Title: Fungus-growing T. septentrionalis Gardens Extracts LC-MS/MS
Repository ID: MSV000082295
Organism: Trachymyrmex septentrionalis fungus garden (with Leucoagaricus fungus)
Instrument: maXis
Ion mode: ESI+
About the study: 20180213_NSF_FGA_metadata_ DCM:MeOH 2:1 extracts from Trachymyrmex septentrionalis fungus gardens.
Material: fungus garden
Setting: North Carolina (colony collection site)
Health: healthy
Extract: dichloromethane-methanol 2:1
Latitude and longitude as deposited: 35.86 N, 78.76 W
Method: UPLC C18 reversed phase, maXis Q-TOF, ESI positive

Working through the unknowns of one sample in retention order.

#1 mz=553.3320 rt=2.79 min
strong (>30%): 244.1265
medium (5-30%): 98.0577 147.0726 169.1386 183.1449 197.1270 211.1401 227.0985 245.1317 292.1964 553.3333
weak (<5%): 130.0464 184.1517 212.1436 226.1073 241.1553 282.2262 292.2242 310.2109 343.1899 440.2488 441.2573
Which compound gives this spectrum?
[M+H]+ of C26H44N6O7; a weak lead is CC(C)CC(N)C(=O)N1CCCC1C(=O)NC(C(=O)N1CCCC1C(=O)NC(CCC(N)=O)C(=O)O)C(C)C or something close to it.
Possible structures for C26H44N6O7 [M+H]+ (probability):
- CC(C)CC(N)C(=O)N1CCCC1C(=O)NC(C(=O)N1CCCC1C(=O)NC(CCC(N)=O)C(=O)O)C(C)C (0.52)
- CCC(C)C(N)C(=O)N1CCCC1C(=O)NC(C(=O)N1CCCC1C(=O)NC(CCC(N)=O)C(=O)O)C(C)C (in silico) (0.07)
- not listed (0.41)
Fragment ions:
- 553.3333 precursor
- 292.1964 C11H26N5O4+
- 244.1265 C5H18N5O6+
- 227.0985 C5H15N4O6+
- 211.1401 C6H19N4O4+

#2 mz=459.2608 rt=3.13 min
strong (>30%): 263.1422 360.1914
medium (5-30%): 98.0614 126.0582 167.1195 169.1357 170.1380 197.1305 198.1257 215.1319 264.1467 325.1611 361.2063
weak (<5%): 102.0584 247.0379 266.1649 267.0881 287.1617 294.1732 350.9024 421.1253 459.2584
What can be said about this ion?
C24H35N4O5+; most likely C24H34N4O5 as [M+H]+. No structure assigned. This scan alone may not settle the call.
Possible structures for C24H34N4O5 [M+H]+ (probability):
- CC(C)C(N)C(=O)N1CCCC1C(=O)N1CCCC1C(=O)NC(Cc1ccccc1)C(=O)O (in silico) (0.21)
- not listed (0.79)
Fragment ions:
- 459.2584 precursor
- 360.1914 C19H26N3O4+ (loss of C5H9NO)
- 287.1617 C13H23N2O5+
- 263.1422 C19H19O+
- 98.0614 C5H8NO+

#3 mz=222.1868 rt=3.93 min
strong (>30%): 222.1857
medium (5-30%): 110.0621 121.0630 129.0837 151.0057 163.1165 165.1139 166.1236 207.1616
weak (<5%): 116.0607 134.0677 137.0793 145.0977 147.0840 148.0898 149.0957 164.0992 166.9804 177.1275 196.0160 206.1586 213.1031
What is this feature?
Mass differences fit C4H8 to 166.1236. By mass alone: 166.1236 C10H16NO+.
